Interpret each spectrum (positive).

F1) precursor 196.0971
strong (>30%): 113.9640 168.1020 [C9H14NO2+ (CO lost)] 196.0970 [C10H14NO3+ precursor]
medium (5-30%): 96.0449 [C5H6NO+ (C5H8O2 lost)] 108.0449 [C6H6NO+ (C4H8O2 lost)] 131.9744 153.0260
weak (<5%): 84.0813 90.9482 110.0606 131.0192 136.0397 136.0757 150.0555 [C8H8NO2+ (C2H6O lost)] 150.0914 [C9H12NO+ (CH2O2 lost)] 154.9666 155.0190 168.0660 [C8H10NO3+ (C2H4 lost)] 173.0295 178.0500 178.0861 181.0597
Interpretation: Tentative composition C10H14NO3+. Retention 0.4 min.

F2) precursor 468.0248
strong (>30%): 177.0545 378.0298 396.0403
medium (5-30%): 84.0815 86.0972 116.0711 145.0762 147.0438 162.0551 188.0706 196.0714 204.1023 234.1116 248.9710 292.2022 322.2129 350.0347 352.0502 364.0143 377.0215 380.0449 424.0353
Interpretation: Mass differences fit CO2 to 424.0353. Small ions: 145.0762 C9H9N2+, 116.0711 C5H10NO2+, 86.0972 C5H12N+, 84.0815 C5H10N+. Retention 0.4 min.

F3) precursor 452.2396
strong (>30%): 100.0762 [C5H10NO+] 146.0813 [C6H12NO3+] 259.1655 [C12H23N2O4+ (C10H11NO3 lost)]
medium (5-30%): 86.0971 [C5H12N+] 241.1546 [C12H21N2O3+] 287.1606 [C13H23N2O5+ (C9H11NO2 lost)]
weak (<5%): 116.0709 120.0812 156.0657 [C7H10NO3+] 169.1335 173.0923 213.1598 [C11H21N2O2+] 269.1497 279.1704 361.0259 380.0444
Interpretation: Ion C22H34N3O7+, likely [M+H]+ of C22H33N3O7; structure open. Class: Carboxylic acids and derivatives. Retention 0.6 min.

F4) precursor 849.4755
strong (>30%): 243.1498 [C15H19N2O+] 287.1754 [C17H23N2O2+] 315.1702 480.2488
medium (5-30%): 86.0971 [C5H12N+] 116.0714 [C5H10NO2+] 120.0814 [C8H10N+] 152.1069 [C9H14NO+] 166.0861 [C9H12NO2+] 169.1344 [C9H17N2O+] 229.1559 [C11H21N2O3+] 259.1826 271.1444 [C16H19N2O2+] 297.1618 299.1398 [C17H19N2O3+] 356.2327 [C19H28N6O+•] 384.2295 [C22H30N3O3+] 412.2255 428.2572 436.2195 497.3079 541.3398
Interpretation: Tentative composition C45H65N6O10+. Retention 5.9 min.

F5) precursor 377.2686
strong (>30%): 123.0444 [C7H7O2+] 149.0599 [C9H9O2+] 163.0754 [C10H11O2+] 359.2578
medium (5-30%): 81.0709 [C6H9+] 95.0863 [C7H11+] 121.1019 137.0602 [C8H9O2+] 177.0916 [C11H13O2+] 331.2625 341.2484 [C23H33O2+ (2 H2O lost)] 377.2703 [C23H37O4+ precursor]
weak (<5%): 79.0551 83.0865 [C6H11+] 91.0548 97.0660 97.1019 107.0861 109.1017 111.0448 135.1173
Interpretation: Ion C23H37O4+, likely [M+H]+ of C23H36O4; structure open. Retention 6.5 min.

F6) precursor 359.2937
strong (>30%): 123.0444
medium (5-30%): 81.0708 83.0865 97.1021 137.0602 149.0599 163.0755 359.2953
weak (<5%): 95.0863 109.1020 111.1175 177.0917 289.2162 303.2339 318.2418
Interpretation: Ranked ion formulas (unconfirmed): C24H39O2+ (61% of fragment height). Assuming C24H39O2+: main product ions: 177.0917 C11H13O2+, 163.0755 C10H11O2+, 149.0599 C9H9O2+, 137.0602 C8H9O2+, 123.0444 C7H7O2+, 111.1175 C8H15+, 97.1021 C7H13+, 83.0865 C6H11+, 81.0708 C6H9+. Retention 7.0 min.

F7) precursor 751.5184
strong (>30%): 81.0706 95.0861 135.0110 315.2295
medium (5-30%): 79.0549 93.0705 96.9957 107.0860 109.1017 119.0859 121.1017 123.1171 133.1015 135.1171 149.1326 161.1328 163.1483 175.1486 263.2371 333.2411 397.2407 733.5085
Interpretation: Mass differences fit H2O to 733.5085. Small ions: 163.1483 C12H19+, 161.1328 C12H17+, 149.1326 C11H17+, 135.1171 C10H15+, 133.1015 C10H13+, 123.1171 C9H15+, 119.0859 C9H11+, 109.1017 C8H13+, 107.0860 C8H11+, 95.0861 C7H11+, 93.0705 C7H9+, 81.0706 C6H9+, 79.0549 C6H7+. Retention 7.0 min.

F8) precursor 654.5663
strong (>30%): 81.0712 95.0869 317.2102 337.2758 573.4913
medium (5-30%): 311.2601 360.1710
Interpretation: Tentative composition C39H76NO6+. Retention 9.0 min.

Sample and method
Organism: Mus musculus
Acquired on: Q Exactive
This injection: treatment: iron-supplemented diet (0.6% Fe); time: day 0; health: healthy; material: feces; method: C18 reverse phase, ESI positive, Q Exactive, microflow; extract: methanol-water (4:1)
Data set: 09182020 Mouse diet study microflow
